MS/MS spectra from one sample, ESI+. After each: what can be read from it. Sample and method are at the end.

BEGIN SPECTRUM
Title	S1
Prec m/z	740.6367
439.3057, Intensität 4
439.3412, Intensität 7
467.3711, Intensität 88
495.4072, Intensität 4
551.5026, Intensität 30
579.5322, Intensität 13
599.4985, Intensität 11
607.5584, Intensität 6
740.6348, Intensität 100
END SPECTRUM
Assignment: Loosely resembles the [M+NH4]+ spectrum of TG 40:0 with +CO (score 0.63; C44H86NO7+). tR 504 s.

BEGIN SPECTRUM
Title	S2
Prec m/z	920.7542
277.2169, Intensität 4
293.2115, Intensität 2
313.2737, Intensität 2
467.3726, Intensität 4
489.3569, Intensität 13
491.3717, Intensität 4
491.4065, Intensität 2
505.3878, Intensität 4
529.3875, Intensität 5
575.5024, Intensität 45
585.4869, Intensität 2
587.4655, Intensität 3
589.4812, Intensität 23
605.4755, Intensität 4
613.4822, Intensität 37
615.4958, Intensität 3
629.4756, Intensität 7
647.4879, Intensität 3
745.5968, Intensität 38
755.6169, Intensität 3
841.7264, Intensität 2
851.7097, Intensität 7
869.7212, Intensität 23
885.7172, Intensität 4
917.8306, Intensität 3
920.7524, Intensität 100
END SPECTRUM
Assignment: Ion formula probably C55H102NO9+. tR 507 s.
Peaks: 277.2169: C18H29O2+ | 293.2115: C18H29O3+ | 313.2737: C19H37O3+ | 467.3726: C28H51O5+ | 489.3569: C30H49O5+ | 491.3717: C30H51O5+ | 505.3878: C31H53O5+ | 575.5024: C37H67O4+ | 585.4869: C38H65O4+ | 587.4655: C37H63O5+ | 589.4812: C37H65O5+ | 605.4755: C37H65O6+ | 615.4958: C39H67O5+ | 647.4879: C39H67O7+ | 745.5968: C46H81O7+ | 841.7264: C54H97O6+ (loss of CH5NO3) | 885.7172: C55H97O8+ (loss of H2O + NH3) | 920.7524: C55H102NO9+ precursor

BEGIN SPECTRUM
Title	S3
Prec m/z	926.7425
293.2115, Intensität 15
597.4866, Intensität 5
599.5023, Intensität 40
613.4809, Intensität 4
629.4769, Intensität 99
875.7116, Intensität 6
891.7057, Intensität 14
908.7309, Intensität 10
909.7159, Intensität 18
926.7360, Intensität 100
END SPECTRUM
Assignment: Neutral losses: NH3 to 909.7159, H2O to 908.7309, H2O + NH3 to 891.7057. tR 507 s.

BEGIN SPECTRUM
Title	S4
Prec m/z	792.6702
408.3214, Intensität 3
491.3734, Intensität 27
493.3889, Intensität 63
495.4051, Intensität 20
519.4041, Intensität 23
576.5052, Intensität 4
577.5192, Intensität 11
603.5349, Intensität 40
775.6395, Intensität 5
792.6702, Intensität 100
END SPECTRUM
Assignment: Ion formula probably C48H90NO7+. tR 511 s.
Peaks: 491.3734: C30H51O5+ | 493.3889: C30H53O5+ | 495.4051: C30H55O5+ | 519.4041: C32H55O5+ | 577.5192: C37H69O4+ | 603.5349: C39H71O4+ | 792.6702: C48H90NO7+ precursor

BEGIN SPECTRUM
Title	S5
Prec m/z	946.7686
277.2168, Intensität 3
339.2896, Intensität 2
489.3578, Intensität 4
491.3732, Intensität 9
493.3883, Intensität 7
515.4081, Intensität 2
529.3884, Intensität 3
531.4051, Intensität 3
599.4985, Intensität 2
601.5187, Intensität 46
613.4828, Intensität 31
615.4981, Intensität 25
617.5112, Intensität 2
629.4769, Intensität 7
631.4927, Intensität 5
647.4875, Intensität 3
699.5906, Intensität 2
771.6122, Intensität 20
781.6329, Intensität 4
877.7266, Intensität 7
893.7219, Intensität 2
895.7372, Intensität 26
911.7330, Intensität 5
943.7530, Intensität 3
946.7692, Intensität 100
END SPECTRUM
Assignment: Ion formula probably C57H104NO9+. tR 512 s.
Peaks: 277.2168: C18H29O2+ | 339.2896: C21H39O3+ | 489.3578: C30H49O5+ | 491.3732: C30H51O5+ | 493.3883: C30H53O5+ | 515.4081: C33H55O4+ | 529.3884: C33H53O5+ | 531.4051: C33H55O5+ | 601.5187: C39H69O4+ | 613.4828: C39H65O5+ | 615.4981: C39H67O5+ | 617.5112: C39H69O5+ | 629.4769: C39H65O6+ | 631.4927: C39H67O6+ | 647.4875: C39H67O7+ | 699.5906: C45H79O5+ | 771.6122: C48H83O7+ | 893.7219: C57H97O7+ (loss of 2 H2O + NH3) | 911.7330: C57H99O8+ (loss of H2O + NH3) | 946.7692: C57H104NO9+ precursor

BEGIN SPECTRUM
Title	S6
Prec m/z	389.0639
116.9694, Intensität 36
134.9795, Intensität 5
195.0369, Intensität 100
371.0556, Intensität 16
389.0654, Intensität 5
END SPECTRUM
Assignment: The ion at 195.0369 would be the monomer if this is a proton-bound dimer. Neutral losses: H2O to 371.0556. Formula candidates: C19H13F3N2O2P+ (score 0.47, explains 92%). tR 513 s.

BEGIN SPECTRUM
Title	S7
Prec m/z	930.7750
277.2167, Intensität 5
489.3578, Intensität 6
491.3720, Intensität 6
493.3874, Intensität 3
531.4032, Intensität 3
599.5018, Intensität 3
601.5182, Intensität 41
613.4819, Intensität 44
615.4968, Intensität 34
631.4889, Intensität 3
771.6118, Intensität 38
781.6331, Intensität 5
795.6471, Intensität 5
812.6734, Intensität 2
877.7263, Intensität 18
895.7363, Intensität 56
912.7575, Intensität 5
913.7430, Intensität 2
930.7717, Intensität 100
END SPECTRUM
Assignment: Likely formula C57H100O8 ([M+NH4]+, ion C57H104NO8+). Class: Glycerolipids. tR 514 s.
Peaks: 277.2167: C18H29O2+ | 489.3578: C30H49O5+ | 491.3720: C30H51O5+ | 493.3874: C30H53O5+ | 531.4032: C33H55O5+ | 599.5018: C39H67O4+ | 601.5182: C39H69O4+ | 613.4819: C39H65O5+ | 615.4968: C39H67O5+ | 771.6118: C48H83O7+ | 812.6734: C51H90NO6+ | 877.7263: C57H97O6+ (loss of 2 H2O + NH3) | 895.7363: C57H99O7+ (loss of H2O + NH3) | 930.7717: C57H104NO8+ precursor

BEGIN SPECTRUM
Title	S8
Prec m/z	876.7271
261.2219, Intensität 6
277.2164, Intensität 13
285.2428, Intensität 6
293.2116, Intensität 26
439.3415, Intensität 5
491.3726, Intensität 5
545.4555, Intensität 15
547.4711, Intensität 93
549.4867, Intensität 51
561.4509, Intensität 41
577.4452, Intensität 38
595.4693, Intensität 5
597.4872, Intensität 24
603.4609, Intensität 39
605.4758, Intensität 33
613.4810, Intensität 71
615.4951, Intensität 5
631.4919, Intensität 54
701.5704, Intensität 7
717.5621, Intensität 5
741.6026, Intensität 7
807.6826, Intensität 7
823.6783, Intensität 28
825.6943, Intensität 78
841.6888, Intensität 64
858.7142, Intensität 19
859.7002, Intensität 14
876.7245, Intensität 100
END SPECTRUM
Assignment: Ion formula probably C53H98NO8+. Class: Glycerolipids. tR 517 s.
Peaks: 261.2219: C18H29O+ | 277.2164: C18H29O2+ | 285.2428: C17H33O3+ | 293.2116: C18H29O3+ | 439.3415: C26H47O5+ | 491.3726: C30H51O5+ | 545.4555: C35H61O4+ | 547.4711: C35H63O4+ | 549.4867: C35H65O4+ | 561.4509: C35H61O5+ | 577.4452: C35H61O6+ | 603.4609: C37H63O6+ | 605.4758: C37H65O6+ | 615.4951: C39H67O5+ | 631.4919: C39H67O6+ | 701.5704: C44H77O6+ | 823.6783: C53H91O6+ (loss of 2 H2O + NH3) | 841.6888: C53H93O7+ (loss of H2O + NH3) | 858.7142: C53H96NO7+ (loss of H2O) | 859.7002: C53H95O8+ (loss of NH3) | 876.7245: C53H98NO8+ precursor

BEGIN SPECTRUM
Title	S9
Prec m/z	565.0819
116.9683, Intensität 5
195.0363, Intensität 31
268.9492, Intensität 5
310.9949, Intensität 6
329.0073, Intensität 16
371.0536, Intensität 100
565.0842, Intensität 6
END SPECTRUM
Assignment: Formula candidates: C16H27N2O16P2+ (score 0.32, explains 87%). tR 518 s.

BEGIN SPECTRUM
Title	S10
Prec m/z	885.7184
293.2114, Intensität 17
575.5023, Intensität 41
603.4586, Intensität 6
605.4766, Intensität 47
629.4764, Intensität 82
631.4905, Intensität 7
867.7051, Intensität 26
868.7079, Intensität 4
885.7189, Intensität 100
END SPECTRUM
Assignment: Ion formula probably C53H98NaO8+. tR 521 s.
Peaks: 293.2114: C18H29O3+ | 603.4586: C35H64NaO6+ | 629.4764: C37H66NaO6+ | 867.7051: C53H96NaO7+ (loss of H2O) | 885.7189: C53H98NaO8+ precursor

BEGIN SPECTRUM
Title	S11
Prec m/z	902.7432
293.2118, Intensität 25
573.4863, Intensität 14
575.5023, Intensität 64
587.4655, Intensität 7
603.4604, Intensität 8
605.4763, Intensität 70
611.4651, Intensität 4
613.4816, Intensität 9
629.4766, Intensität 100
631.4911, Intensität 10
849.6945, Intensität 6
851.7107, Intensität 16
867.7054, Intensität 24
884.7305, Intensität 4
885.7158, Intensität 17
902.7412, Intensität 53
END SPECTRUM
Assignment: Ion formula probably C55H100NO8+. tR 522 s.
Peaks: 293.2118: C18H29O3+ | 573.4863: C37H65O4+ | 575.5023: C37H67O4+ | 587.4655: C37H63O5+ | 603.4604: C37H63O6+ | 605.4763: C37H65O6+ | 613.4816: C39H65O5+ | 629.4766: C39H65O6+ | 631.4911: C39H67O6+ | 849.6945: C55H93O6+ (loss of 2 H2O + NH3) | 867.7054: C55H95O7+ (loss of H2O + NH3) | 884.7305: C55H98NO7+ (loss of H2O) | 885.7158: C55H97O8+ (loss of NH3) | 902.7412: C55H100NO8+ precursor

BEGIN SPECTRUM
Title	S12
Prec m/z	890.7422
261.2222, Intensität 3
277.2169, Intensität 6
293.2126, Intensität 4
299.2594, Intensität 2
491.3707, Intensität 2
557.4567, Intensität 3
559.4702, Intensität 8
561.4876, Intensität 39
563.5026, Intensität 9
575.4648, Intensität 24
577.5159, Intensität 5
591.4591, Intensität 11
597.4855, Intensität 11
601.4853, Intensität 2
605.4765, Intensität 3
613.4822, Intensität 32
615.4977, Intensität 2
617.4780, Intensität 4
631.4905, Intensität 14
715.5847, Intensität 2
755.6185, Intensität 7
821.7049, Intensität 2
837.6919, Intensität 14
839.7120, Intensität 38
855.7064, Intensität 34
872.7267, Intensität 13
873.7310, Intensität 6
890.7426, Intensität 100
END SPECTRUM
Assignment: Ion formula probably C54H100NO8+. tR 524 s.
Peaks: 261.2222: C18H29O+ | 277.2169: C18H29O2+ | 293.2126: C18H29O3+ | 299.2594: C18H35O3+ | 491.3707: C30H51O5+ | 557.4567: C36H61O4+ | 559.4702: C36H63O4+ | 561.4876: C36H65O4+ | 563.5026: C36H67O4+ | 575.4648: C36H63O5+ | 591.4591: C36H63O6+ | 601.4853: C38H65O5+ | 605.4765: C37H65O6+ | 615.4977: C39H67O5+ | 617.4780: C38H65O6+ | 631.4905: C39H67O6+ | 715.5847: C45H79O6+ | 855.7064: C54H95O7+ (loss of H2O + NH3) | 890.7426: C54H100NO8+ precursor

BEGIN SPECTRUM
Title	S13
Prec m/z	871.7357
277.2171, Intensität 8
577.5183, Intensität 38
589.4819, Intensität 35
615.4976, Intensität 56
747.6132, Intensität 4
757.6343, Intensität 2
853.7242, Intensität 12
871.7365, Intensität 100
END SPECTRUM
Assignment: Ion formula probably C55H99O7+. tR 526 s.
Peaks: 277.2171: C18H29O2+ | 577.5183: C37H69O4+ | 589.4819: C37H65O5+ | 615.4976: C39H67O5+ | 747.6132: C46H83O7+ | 757.6343: C48H85O6+ | 853.7242: C55H97O6+ (loss of H2O) | 871.7365: C55H99O7+ precursor

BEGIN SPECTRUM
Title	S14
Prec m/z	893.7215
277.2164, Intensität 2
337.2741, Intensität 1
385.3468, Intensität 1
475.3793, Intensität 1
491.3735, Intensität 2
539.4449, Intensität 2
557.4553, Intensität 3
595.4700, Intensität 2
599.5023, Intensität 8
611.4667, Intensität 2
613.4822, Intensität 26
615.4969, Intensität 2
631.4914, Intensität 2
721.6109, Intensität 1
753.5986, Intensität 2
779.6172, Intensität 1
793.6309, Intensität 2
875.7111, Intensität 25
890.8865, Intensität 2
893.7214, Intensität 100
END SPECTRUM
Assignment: Ion formula probably C57H97O7+. tR 526 s.
Peaks: 277.2164: C18H29O2+ | 337.2741: C21H37O3+ | 385.3468: C27H45O+ | 475.3793: C30H51O4+ | 491.3735: C30H51O5+ | 539.4449: C36H59O3+ | 557.4553: C36H61O4+ | 595.4700: C39H63O4+ | 599.5023: C39H67O4+ | 611.4667: C39H63O5+ | 613.4822: C39H65O5+ | 615.4969: C39H67O5+ | 631.4914: C39H67O6+ | 721.6109: C48H81O4+ | 779.6172: C50H83O6+ | 793.6309: C51H85O6+ | 875.7111: C57H95O6+ (loss of H2O) | 893.7214: C57H97O7+ precursor

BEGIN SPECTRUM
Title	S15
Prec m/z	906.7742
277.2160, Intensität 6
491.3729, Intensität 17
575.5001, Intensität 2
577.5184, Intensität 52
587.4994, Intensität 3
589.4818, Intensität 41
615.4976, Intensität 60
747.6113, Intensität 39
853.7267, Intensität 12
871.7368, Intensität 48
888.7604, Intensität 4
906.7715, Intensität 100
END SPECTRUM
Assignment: Composition C55H104NO8+; not identified further. Class: Glycerolipids. tR 526 s.
Peaks: 277.2160: C18H29O2+ | 491.3729: C30H51O5+ | 577.5184: C37H69O4+ | 589.4818: C37H65O5+ | 747.6113: C46H83O7+ | 853.7267: C55H97O6+ (loss of 2 H2O + NH3) | 871.7368: C55H99O7+ (loss of H2O + NH3) | 906.7715: C55H104NO8+ precursor

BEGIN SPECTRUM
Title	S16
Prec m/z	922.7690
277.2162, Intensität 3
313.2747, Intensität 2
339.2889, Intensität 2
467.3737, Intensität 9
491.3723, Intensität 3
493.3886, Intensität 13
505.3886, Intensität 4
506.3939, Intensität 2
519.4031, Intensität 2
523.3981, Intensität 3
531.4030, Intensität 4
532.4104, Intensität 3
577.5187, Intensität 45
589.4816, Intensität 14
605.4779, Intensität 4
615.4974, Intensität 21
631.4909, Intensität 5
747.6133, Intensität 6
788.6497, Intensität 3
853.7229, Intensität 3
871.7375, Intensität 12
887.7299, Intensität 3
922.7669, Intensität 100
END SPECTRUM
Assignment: Ion formula probably C55H104NO9+. tR 527 s.
Peaks: 277.2162: C18H29O2+ | 313.2747: C19H37O3+ | 339.2889: C21H39O3+ | 467.3737: C28H51O5+ | 491.3723: C30H51O5+ | 493.3886: C30H53O5+ | 505.3886: C31H53O5+ | 519.4031: C32H55O5+ | 523.3981: C31H55O6+ | 577.5187: C37H69O4+ | 589.4816: C37H65O5+ | 605.4779: C37H65O6+ | 747.6133: C46H83O7+ | 887.7299: C55H99O8+ (loss of H2O + NH3) | 922.7669: C55H104NO9+ precursor

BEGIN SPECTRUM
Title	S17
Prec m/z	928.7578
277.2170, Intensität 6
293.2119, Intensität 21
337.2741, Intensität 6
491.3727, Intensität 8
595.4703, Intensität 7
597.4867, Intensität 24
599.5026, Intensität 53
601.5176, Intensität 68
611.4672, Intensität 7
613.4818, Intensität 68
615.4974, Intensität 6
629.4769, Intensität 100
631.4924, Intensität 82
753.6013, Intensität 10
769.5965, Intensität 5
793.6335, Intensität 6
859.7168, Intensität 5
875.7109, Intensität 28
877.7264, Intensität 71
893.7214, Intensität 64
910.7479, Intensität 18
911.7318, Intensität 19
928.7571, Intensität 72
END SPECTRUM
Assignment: Likely formula C57H98O8 ([M+NH4]+, ion C57H102NO8+). Class: Glycerolipids. tR 527 s.
Peaks: 277.2170: C18H29O2+ | 293.2119: C18H29O3+ | 337.2741: C21H37O3+ | 491.3727: C30H51O5+ | 595.4703: C39H63O4+ | 597.4867: C39H65O4+ | 599.5026: C39H67O4+ | 601.5176: C39H69O4+ | 611.4672: C39H63O5+ | 613.4818: C39H65O5+ | 615.4974: C39H67O5+ | 629.4769: C39H65O6+ | 631.4924: C39H67O6+ | 753.6013: C48H81O6+ | 769.5965: C48H81O7+ | 875.7109: C57H95O6+ (loss of 2 H2O + NH3) | 893.7214: C57H97O7+ (loss of H2O + NH3) | 910.7479: C57H100NO7+ (loss of H2O) | 911.7318: C57H99O8+ (loss of NH3) | 928.7571: C57H102NO8+ precursor

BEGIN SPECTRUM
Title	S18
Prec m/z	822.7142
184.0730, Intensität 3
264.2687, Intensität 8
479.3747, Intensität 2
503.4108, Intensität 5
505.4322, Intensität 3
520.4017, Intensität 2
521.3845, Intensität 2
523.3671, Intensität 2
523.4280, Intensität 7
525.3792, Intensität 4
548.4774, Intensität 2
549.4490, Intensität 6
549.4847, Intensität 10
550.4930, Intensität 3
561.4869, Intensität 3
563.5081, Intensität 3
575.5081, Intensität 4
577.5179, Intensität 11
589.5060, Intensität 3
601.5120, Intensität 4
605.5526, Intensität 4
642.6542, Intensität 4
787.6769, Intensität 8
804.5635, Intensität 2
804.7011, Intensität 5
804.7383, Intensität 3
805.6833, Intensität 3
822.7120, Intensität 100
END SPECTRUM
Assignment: Neutral losses: H2O + NH3 to 787.6769, C6H12O6 to 642.6542. tR 529 s.

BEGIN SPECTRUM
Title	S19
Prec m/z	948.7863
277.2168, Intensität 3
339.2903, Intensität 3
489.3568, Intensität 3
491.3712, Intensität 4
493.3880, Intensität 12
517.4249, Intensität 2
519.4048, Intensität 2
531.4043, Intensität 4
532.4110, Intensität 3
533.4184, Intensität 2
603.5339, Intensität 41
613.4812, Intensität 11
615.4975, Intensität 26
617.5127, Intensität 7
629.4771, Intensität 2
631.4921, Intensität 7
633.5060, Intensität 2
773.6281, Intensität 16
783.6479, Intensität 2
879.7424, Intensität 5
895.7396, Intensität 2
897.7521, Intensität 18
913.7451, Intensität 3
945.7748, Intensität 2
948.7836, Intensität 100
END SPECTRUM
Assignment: Ion formula probably C57H106NO9+. tR 529 s.
Peaks: 277.2168: C18H29O2+ | 339.2903: C21H39O3+ | 489.3568: C30H49O5+ | 491.3712: C30H51O5+ | 493.3880: C30H53O5+ | 517.4249: C33H57O4+ | 519.4048: C32H55O5+ | 531.4043: C33H55O5+ | 533.4184: C33H57O5+ | 603.5339: C39H71O4+ | 615.4975: C39H67O5+ | 617.5127: C39H69O5+ | 631.4921: C39H67O6+ | 633.5060: C39H69O6+ | 773.6281: C48H85O7+ | 895.7396: C57H99O7+ (loss of 2 H2O + NH3) | 913.7451: C57H101O8+ (loss of H2O + NH3) | 948.7836: C57H106NO9+ precursor

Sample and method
Species: Rattus norvegicus
Study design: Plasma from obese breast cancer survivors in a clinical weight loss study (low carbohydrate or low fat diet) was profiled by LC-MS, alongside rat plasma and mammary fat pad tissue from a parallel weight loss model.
Material: mammary gland fat pad
Method: QTOF positive mode
Title: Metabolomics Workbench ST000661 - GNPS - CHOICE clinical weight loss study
